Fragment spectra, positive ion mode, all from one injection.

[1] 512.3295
512.3360=261 = precursor
435.4192=87
431.3265=84
399.3799=94
370.3361=84
311.2440=84
295.1843=100
258.1035=190
243.1272=94
235.9345=81
201.0124=81
195.1041=86
185.0753=145
184.0726=999 = C5H15NO4P+
124.9995=143 = C2H6O4P+
106.1122=134
104.1061=522 = C5H14NO+
103.9933=90
A weak lead: LPC 16:0;O, C24H50NO8P, [M+H]+. This scan alone may not settle the call. (p = 0.77). It comes off at 484 s.

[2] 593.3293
468.2455=69 = C26H34N3O5+
344.1692=90
343.1623=123
304.1713=97
303.1685=457 = C17H23N2O3+
181.1037=109
180.1012=999 = C10H14NO2+
124.0752=70 = C7H10NO+
Ion C33H45N4O6+, likely [M+H]+ of C33H44N4O6; structure open. Class: Tetrapyrroles and derivatives. This scan alone may not settle the call. (p = 0.81). It comes off at 425 s.
Possible structures for C33H44N4O6 [M+H]+ (probability): Urobilinogen, CCC1=C(C)C(Cc2[nH]c(Cc3[nH]c(CC4NC(=O)C(C)=C4CC)c(C)c3CCC(=O)O)c(CCC(=O)O)c2C)NC1=O, p=0.37; CCC1=C(C)C(Cc2[nH]c(Cc3[nH]c(C=C4NC(=O)C(C)C4CC)c(C)c3CCC(=O)O)c(CCC(=O)O)c2C)NC1=O, p=0.03; CCC1=C(C)C(Cc2[nH]c(Cc3[nH]c(CC4NC(=O)C(CC)=C4C)c(C)c3CCC(=O)O)c(CCC(=O)O)c2C)NC1=O, p=0.03; other, p=0.57

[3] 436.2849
404.3557=154
387.3310=676
369.3185=207
363.2527=158
362.2446=126 = C18H37NO4P+ (loss of C3H6O2)
282.2809=420 = C18H36NO+
265.2724=265
264.2690=999 = C18H34N+
247.2023=222
205.1554=123
191.1562=120
169.0200=147
159.1163=133 = C12H15+
155.0096=236 = C3H8O5P+
147.1184=183
135.1182=154
121.1012=141 = C9H13+
119.0866=169 = C9H11+
Ion formula probably C21H43NO6P+. This scan alone may not settle the call. (p = 0.86). It comes off at 509 s.

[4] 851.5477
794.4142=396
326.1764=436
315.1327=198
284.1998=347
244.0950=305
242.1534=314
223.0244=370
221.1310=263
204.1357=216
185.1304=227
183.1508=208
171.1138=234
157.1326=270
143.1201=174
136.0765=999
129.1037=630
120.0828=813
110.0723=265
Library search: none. No formula scored well. Small ions: 136.0765 C8H10NO+. Commonly read as 136.0765 (tyrosine immonium), though other structures fit. It comes off at 434 s.

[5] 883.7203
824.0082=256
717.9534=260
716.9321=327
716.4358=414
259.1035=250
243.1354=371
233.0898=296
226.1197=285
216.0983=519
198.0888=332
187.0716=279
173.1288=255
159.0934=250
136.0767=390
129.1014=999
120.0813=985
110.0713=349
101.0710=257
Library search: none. No formula scored well. Small ions: 136.0767 C8H10NO+, 101.0710 C4H9N2O+. Commonly read as 136.0767 (tyrosine immonium), though other structures fit. It comes off at 484 s.

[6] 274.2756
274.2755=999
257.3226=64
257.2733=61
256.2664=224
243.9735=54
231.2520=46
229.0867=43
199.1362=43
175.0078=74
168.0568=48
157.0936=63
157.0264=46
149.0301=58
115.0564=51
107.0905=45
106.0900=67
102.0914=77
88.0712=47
Composition C16H36NO2+; not identified further. This scan alone may not settle the call. It comes off at 416 s.

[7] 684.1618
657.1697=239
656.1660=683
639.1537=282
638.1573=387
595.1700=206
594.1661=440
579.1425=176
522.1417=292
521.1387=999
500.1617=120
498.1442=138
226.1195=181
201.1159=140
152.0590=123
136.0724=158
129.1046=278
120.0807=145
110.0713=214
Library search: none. No formula scored well. Mass differences fit CO to 656.1660, CH2O2 to 638.1573. It comes off at 446 s.

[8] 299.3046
284.2888=126
283.2834=183
282.3333=90
282.2777=999 = C18H36NO+ (loss of NH3)
254.2836=132 = C17H36N+ (loss of CH3NO)
235.8885=117
232.8696=110
225.0792=116
217.8847=90
215.8928=97
209.0300=93
187.9680=97
184.0747=135
161.0078=100
121.9817=110
117.0747=99
104.1058=94 = C5H14NO+
97.9968=93
Ion formula probably C18H39N2O+. (p = 0.80). It comes off at 504 s.

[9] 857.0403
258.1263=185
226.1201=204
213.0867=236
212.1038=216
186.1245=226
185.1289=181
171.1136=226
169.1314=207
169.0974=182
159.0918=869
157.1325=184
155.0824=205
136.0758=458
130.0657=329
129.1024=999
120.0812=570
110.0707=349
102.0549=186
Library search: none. No formula scored well. Small ions: 130.0657 C9H8N+, 102.0549 C4H8NO2+. Commonly read as 130.0657 (indole methylene), though other structures fit. It comes off at 419 s.

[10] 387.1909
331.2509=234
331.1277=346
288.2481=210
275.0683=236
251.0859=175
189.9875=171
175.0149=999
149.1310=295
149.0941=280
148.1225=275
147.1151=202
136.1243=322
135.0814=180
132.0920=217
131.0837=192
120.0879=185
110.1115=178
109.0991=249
Ion formula probably C21H27N2O5+. This scan alone may not settle the call. Some main peaks are unassigned, so the spectrum may be mixed. It comes off at 465 s.

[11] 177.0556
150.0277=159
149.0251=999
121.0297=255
Ion formula probably C10H9O3+. This scan alone may not settle the call. Some main peaks are unassigned, so the spectrum may be mixed. It comes off at 401 s.

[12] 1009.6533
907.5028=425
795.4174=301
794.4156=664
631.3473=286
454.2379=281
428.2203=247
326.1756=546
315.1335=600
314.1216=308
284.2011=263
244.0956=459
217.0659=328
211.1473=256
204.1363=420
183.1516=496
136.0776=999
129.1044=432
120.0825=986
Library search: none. No formula scored well. It comes off at 437 s.

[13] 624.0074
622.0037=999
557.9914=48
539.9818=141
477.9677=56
Reads as inorganic or metal-containing ion. (p = 0.80). It comes off at 378 s.

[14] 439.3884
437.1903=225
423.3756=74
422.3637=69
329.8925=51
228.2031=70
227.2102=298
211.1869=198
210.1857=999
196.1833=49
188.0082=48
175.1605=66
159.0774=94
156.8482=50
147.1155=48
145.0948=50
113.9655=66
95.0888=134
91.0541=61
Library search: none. Tentative formulas, best first: C26H51N2O3+, score 0.91. If right, neutral C26H50N2O3, [M+H]+. Assuming C26H51N2O3+: assigned ions: 422.3637 C26H48NO3+, 227.2102 C13H27N2O+, 210.1857 C13H24NO+, 159.0774 C6H11N2O3+, 147.1155 C11H15+, 91.0541 C7H7+. It comes off at 472 s.

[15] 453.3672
418.3361=57
228.2140=60
227.2113=252 = C13H27N2O+
211.1881=140
210.1845=999 = C13H24NO+
Ion formula probably C26H49N2O4+. This scan alone may not settle the call. (p = 0.83). It comes off at 462 s.

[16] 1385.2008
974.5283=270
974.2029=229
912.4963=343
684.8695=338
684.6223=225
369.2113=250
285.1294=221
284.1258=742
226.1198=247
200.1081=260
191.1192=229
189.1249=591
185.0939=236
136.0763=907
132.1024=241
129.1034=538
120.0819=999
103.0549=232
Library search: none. No formula scored well. Small ions: 136.0763 C8H10NO+, 103.0549 C8H7+. Commonly read as 136.0763 (tyrosine immonium), though other structures fit. It comes off at 389 s.

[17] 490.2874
490.2942=112 = precursor
432.2168=125
431.2140=823 = C19H37NaO7P+ (loss of C3H9N)
415.9554=118
382.7915=121
329.8306=144
296.8945=112
296.1962=150 = C13H31NO4P+
285.3060=139
285.2408=413 = C17H33O3+
268.0025=116
250.1733=121
208.0025=118
189.9873=125 = C3H6NNaO5P+
184.0715=999
151.9500=114
146.9818=240 = C2H5NaO4P+
104.1074=324 = C5H14NO+
Ion formula probably C22H46NNaO7P+. Class: Glycerophospholipids. (p = 0.76). It comes off at 476 s.

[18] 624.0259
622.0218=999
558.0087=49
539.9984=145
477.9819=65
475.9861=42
Reads as inorganic or metal-containing ion. This scan alone may not settle the call. (p = 0.64). It comes off at 407 s.

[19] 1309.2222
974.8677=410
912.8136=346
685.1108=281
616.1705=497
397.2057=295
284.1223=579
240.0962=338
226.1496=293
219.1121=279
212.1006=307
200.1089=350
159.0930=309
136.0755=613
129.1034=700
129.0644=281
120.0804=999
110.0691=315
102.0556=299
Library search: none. No formula scored well. Small ions: 102.0556 C4H8NO2+. It comes off at 427 s.

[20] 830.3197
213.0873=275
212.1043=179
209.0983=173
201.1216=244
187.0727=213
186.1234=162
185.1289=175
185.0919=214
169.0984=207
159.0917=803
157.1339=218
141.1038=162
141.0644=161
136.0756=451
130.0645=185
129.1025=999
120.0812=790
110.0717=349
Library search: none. No formula scored well. It comes off at 419 s.

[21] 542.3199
542.3257=182 = precursor
484.2502=260
483.2479=615 = C25H40O7P+ (loss of C3H9N)
338.2689=228 = C20H36NO3+
337.2737=458 = C21H37O3+
337.1452=89
327.3911=93
321.0165=93
241.1013=111 = C19H13+
184.0722=186 = C5H15NO4P+
166.0563=89
149.1318=101 = C11H17+
147.9856=88
146.9801=999
137.1397=112
121.1074=97
107.0810=148
104.1089=156
Ion formula probably C28H49NO7P+. Class: Glycerophospholipids. (p = 0.59). It comes off at 502 s.

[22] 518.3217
402.7762=62
392.0255=57
352.3288=68
345.2067=110
327.1936=135 = C14H32O6P+
293.8610=63
287.0347=56
273.8431=57
259.1442=57 = C13H24O3P+
257.0397=64
237.0505=56 = C8H14O6P+
185.0723=68
184.1152=58
184.0727=999 = C5H15NO4P+
149.0215=99
125.0012=168
120.0880=60
102.0665=67
A weak lead: LPC 18:3, C26H48NO7P, [M+H]+. (p = 0.53). It comes off at 479 s.

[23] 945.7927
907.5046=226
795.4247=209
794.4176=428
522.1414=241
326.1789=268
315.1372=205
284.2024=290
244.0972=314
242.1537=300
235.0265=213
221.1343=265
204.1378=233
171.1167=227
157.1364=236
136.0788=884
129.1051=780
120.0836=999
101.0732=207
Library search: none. No formula scored well. Small ions: 171.1167 C13H15+. It comes off at 430 s.

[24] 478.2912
464.3251=72
381.9685=47
339.2929=72
338.2766=94
337.2715=409 = C21H37O3+
331.9204=57
299.2567=124 = C18H35O3+
264.8842=56
239.1759=53 = C11H28O3P+
237.1053=47
228.0444=58
216.0664=47 = C12H10NO3+
184.0725=999 = C5H15NO4P+
166.0597=61
152.0602=50
125.0009=50 = C2H6O4P+
104.1081=242 = C5H14NO+
103.0528=51 = C8H7+
Ion formula probably C23H45NO7P+. Class: Glycerophospholipids. (p = 0.82). It comes off at 500 s.

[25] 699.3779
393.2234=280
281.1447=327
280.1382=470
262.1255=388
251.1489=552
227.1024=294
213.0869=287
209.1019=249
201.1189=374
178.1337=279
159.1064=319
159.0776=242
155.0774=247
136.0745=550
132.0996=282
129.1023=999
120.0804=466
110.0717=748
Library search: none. No formula scored well. It comes off at 367 s.

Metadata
Organism: Homo sapiens
Acquired on: maXis
Preparation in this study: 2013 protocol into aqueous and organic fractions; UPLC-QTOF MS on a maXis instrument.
Method: aqueous extract, maXis
Material: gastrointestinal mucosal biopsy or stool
Study: Human dataset
